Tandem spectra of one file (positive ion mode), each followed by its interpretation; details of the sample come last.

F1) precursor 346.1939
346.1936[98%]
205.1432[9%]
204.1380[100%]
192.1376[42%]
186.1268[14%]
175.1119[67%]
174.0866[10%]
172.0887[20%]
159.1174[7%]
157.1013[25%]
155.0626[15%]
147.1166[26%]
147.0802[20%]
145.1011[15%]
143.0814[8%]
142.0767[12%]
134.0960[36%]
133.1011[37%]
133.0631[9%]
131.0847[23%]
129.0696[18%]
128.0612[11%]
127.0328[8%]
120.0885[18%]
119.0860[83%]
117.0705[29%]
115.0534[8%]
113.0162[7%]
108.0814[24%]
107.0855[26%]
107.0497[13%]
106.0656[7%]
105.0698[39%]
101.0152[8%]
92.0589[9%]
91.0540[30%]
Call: Formula candidates: C21H29ClNO+ 0.28. By mass alone: 159.1174 C12H15+, 157.1013 C12H13+, 147.1166 C11H15+, 145.1011 C11H13+, 143.0814 C6H11N2O2+, 134.0960 C9H12N+, 133.1011 C10H13+, 131.0847 C10H11+, 129.0696 C10H9+, 119.0860 C9H11+, 117.0705 C9H9+, 108.0814 C7H10N+, 107.0855 C8H11+, 107.0497 C7H7O+, 106.0656 C7H8N+, 105.0698 C8H9+, 91.0540 C7H7+. RT 401 s.

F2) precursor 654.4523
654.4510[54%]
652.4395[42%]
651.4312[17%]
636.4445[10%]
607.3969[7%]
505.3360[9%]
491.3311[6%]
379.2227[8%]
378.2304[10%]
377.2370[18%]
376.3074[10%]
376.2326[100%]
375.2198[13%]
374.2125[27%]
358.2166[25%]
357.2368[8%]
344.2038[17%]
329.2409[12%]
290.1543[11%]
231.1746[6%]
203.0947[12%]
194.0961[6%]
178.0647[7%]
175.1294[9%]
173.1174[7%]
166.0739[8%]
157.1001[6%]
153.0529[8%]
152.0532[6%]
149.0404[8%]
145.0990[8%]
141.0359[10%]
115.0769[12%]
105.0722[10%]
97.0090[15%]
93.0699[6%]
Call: By mass alone: 93.0699 C7H9+. RT 580 s.

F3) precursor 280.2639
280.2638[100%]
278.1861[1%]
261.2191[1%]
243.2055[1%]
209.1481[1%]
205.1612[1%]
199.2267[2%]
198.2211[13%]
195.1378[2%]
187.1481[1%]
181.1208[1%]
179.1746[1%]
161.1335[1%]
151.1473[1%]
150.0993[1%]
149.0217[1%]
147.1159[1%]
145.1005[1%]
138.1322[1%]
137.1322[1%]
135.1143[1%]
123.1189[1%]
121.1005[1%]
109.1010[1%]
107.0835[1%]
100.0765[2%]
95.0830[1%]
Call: Best ion formula, uncertain: C18H34NO+. A better scan would help confirm this. RT 450 s.
Peak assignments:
- 100.0765 C5H10NO+
- 109.1010 C8H13+
- 121.1005 C9H13+
- 137.1322 C10H17+
- 147.1159 C11H15+
- 151.1473 C11H19+
- 198.2211 C13H28N+ loss of C5H6O
- 280.2638 C18H34NO+ precursor

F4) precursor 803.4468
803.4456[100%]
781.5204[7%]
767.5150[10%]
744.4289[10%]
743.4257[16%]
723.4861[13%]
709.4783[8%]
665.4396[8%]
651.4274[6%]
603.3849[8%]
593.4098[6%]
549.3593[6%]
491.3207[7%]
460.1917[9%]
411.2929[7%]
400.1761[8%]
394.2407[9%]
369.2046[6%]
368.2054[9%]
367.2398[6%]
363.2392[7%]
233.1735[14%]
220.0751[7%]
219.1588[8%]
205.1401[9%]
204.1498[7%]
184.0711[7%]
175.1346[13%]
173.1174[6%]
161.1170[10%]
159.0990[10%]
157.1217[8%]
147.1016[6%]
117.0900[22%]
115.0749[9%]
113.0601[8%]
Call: Precursor loses C2H4O2 to 743.4257. By mass alone: 113.0601 C6H9O2+. RT 557 s.

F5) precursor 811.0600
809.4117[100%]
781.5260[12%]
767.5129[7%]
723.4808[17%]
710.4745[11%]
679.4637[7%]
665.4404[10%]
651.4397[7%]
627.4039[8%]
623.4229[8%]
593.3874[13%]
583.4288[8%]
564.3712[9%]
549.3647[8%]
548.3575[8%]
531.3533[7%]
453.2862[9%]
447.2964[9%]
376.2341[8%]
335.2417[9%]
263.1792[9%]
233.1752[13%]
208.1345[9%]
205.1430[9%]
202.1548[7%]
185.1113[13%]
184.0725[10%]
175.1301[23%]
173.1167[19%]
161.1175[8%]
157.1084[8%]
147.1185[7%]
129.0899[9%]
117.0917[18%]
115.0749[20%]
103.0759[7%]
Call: By mass alone: 161.1175 C8H17O3+, 117.0917 C6H13O2+, 103.0759 C5H11O2+. RT 568 s.

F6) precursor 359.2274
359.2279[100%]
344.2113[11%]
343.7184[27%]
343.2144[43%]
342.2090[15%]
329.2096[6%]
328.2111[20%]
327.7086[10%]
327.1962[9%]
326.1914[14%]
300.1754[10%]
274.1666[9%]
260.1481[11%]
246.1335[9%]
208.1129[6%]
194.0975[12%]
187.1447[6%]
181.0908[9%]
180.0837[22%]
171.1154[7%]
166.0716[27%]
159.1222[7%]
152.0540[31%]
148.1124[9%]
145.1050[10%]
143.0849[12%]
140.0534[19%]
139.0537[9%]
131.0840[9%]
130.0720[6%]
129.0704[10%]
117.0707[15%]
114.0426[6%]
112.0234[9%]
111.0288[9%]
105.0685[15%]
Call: By mass alone: 148.1124 C10H14N+, 143.0849 C11H11+, 129.0704 C10H9+, 117.0707 C9H9+. RT 558 s.

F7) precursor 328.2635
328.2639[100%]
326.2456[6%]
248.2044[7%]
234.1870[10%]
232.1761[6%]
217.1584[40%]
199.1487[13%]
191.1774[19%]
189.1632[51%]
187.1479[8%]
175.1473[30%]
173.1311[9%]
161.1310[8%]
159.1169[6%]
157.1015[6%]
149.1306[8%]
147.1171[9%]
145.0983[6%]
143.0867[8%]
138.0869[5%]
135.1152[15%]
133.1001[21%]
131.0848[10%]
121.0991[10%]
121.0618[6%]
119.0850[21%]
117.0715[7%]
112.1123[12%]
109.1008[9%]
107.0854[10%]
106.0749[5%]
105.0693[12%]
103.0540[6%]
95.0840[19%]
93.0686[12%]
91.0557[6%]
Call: Best ion formula, uncertain: C22H34NO+. Another ion of the same compound would help confirm this. RT 439 s.
Peak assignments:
- 103.0540 C8H7+
- 105.0693 C8H9+
- 107.0854 C8H11+
- 109.1008 C8H13+
- 112.1123 C7H14N+
- 119.0850 C9H11+
- 131.0848 C10H11+
- 133.1001 C10H13+
- 147.1171 C11H15+
- 157.1015 C12H13+
- 159.1169 C12H15+
- 175.1473 C13H19+
- 187.1479 C14H19+
- 189.1632 C14H21+
- 199.1487 C15H19+
- 217.1584 C15H21O+
- 328.2639 C22H34NO+ precursor

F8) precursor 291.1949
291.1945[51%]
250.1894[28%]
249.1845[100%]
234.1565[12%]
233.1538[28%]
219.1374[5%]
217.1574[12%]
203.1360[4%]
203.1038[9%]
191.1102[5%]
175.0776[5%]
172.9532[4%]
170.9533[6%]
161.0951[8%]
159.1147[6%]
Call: The ion is C18H27O3+. A better scan would help confirm this. RT 283 s.
Peak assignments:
- 161.0951 C11H13O+
- 217.1574 C15H21O+ loss of C3H6O2
- 219.1374 C14H19O2+ loss of C4H8O
- 233.1538 C15H21O2+ loss of C3H6O
- 249.1845 C16H25O2+ loss of C2H2O
- 291.1945 C18H27O3+ precursor
Chance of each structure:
- COC(=O)CC(O)c1cc(C(C)(C)C)c(O)c(C(C)(C)C)c1 as [M+H-H2O]+ 7%
- 1-(3,5-ditert-butyl-4-hydroxyphenyl)butane-1,3-dione, CC(=O)CC(=O)c1cc(C(C)(C)C)c(O)c(C(C)(C)C)c1 as [M+H]+ 4%
- none of these 89%

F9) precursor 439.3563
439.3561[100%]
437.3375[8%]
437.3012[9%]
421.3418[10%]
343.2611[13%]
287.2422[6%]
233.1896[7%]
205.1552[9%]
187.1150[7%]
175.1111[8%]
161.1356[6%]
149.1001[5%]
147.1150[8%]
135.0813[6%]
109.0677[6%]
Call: Best ion formula, uncertain: C30H47O2+. RT 584 s.

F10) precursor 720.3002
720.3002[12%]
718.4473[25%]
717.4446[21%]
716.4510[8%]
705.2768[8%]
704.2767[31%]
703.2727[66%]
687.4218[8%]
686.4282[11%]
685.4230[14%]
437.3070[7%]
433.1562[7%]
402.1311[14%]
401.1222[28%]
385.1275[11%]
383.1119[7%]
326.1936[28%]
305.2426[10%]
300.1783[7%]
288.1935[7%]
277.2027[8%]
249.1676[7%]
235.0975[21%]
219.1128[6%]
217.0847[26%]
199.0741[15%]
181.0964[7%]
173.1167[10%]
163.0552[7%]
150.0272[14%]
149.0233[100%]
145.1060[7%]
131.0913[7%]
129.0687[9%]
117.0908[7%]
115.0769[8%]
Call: Formula candidates: C34H46N3O14+ 0.09. Precursor loses NH3 to 703.2727. By mass alone: 163.0552 C13H7+. RT 531 s.

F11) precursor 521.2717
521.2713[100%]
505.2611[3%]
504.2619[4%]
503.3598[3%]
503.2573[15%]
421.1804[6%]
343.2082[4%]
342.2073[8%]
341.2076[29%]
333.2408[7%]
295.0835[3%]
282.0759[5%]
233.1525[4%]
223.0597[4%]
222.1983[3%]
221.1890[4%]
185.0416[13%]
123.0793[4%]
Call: Best ion formula, uncertain: C26H42NaO9+. RT 470 s.
Peak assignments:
- 123.0793 C8H11O+
- 185.0416 C6H10NaO5+
- 223.0597 C11H11O5+
- 341.2076 C20H30NaO3+
- 343.2082 C16H32NaO6+
- 421.1804 C20H30NaO8+
- 521.2713 C26H42NaO9+ precursor

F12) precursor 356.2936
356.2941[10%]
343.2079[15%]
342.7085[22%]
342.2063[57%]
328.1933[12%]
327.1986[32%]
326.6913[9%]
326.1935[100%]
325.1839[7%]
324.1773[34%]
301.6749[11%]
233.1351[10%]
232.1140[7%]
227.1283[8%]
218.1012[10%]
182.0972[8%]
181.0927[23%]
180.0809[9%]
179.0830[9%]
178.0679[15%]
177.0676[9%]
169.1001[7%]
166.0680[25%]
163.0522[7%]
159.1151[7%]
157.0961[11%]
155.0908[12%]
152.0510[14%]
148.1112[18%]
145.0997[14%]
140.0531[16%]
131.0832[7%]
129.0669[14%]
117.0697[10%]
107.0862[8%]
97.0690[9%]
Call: By mass alone: 117.0697 C9H9+, 107.0862 C8H11+. RT 500 s.

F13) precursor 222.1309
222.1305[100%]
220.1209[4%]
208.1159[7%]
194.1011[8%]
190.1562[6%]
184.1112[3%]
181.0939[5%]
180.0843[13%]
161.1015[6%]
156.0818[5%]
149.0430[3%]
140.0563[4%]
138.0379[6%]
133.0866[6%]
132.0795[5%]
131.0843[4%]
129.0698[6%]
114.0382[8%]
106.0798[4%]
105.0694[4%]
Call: Precursor loses C3H6 to 180.0843. By mass alone: 105.0694 C8H9+. RT 382 s.

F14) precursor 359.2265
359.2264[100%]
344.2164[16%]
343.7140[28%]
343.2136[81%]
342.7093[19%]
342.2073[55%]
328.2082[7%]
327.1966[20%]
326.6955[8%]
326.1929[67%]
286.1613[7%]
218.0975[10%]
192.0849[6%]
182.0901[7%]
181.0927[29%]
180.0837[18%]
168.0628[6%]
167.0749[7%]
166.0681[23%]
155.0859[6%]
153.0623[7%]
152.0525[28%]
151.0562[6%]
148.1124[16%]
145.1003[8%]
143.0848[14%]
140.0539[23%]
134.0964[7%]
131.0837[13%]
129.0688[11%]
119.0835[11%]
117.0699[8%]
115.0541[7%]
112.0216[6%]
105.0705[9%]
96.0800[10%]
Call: By mass alone: 155.0859 C12H11+, 148.1124 C10H14N+, 143.0848 C11H11+, 134.0964 C9H12N+, 117.0699 C9H9+, 115.0541 C9H7+, 105.0705 C8H9+, 96.0800 C6H10N+. RT 525 s.

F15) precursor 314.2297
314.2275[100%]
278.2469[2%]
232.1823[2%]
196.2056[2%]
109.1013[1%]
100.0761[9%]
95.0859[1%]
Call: By mass alone: 109.1013 C8H13+, 100.0761 C5H10NO+, 95.0859 C7H11+. RT 453 s.

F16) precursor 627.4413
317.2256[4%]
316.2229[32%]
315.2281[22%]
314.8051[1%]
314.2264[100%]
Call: The ion is C40H60NaO4+. A better scan would help confirm this. RT 453 s.

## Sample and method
Species: Cyanobacteria
Mass spectrometer: maXis
Data set: Cyanobacteria Plate 32 33 34
Keywords: cyanobacterial extracts
Repository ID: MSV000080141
